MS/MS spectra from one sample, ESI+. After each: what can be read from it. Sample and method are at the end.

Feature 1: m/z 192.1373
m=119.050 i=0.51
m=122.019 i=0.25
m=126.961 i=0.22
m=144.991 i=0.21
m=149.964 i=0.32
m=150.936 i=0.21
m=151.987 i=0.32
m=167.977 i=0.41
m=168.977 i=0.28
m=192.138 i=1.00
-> The ion is C12H18NO+. A better scan would help confirm this. Much of the strong signal is not assigned to this ion. Retention 5.5 min.

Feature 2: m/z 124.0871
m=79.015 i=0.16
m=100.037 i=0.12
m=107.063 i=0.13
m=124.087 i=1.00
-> Likely formula C6H9N3 ([M+H]+, ion C6H10N3+). Retention 5.7 min.

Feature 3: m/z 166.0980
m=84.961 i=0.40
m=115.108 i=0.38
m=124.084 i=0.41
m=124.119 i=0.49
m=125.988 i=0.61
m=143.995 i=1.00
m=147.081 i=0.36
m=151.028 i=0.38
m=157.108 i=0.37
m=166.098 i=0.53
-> Ion formula probably C8H12N3O+. A better scan would help confirm this. Much of the strong signal is not assigned to this ion. Retention 5.0 min.

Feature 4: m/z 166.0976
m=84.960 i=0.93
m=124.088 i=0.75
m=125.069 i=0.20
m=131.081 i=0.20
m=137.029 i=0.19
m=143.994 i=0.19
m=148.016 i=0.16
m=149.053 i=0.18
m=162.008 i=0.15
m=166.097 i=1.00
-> Ion formula probably C8H12N3O+. A better scan would help confirm this. Much of the strong signal is not assigned to this ion. Retention 4.6 min.

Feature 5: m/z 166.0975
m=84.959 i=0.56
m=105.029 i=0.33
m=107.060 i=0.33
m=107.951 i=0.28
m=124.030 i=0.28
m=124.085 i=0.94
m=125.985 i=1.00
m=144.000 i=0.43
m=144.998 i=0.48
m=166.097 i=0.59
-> Ion formula probably C8H12N3O+. A better scan would help confirm this. Much of the strong signal is not assigned to this ion. Retention 5.1 min.

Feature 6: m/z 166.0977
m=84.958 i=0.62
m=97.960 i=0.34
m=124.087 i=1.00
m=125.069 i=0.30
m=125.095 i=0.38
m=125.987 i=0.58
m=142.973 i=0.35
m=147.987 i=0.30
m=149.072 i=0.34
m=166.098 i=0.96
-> Ion formula probably C8H12N3O+. A better scan would help confirm this. Retention 5.2 min.

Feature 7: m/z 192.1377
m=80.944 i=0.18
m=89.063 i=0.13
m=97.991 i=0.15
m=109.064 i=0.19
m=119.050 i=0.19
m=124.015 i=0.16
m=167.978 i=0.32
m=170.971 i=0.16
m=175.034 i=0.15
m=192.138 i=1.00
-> Ion formula probably C12H18NO+. A better scan would help confirm this. Retention 5.6 min.

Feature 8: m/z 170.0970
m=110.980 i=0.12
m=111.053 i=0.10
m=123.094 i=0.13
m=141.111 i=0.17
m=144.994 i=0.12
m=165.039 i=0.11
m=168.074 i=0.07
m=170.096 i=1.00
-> The ion is C12H12N+. A better scan would help confirm this. Retention 5.6 min.

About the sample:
Listed for the study as a whole: Homo sapiens, environmental samples
Instrument: maXis
Preparation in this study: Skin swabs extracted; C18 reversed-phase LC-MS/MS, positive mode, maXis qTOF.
This injection: material: hand wipe; method: C18 reversed-phase, positive mode, maXis
Dataset: Skin of the Hadza - C18-LC-MS/MS Positive Polarity
MassIVE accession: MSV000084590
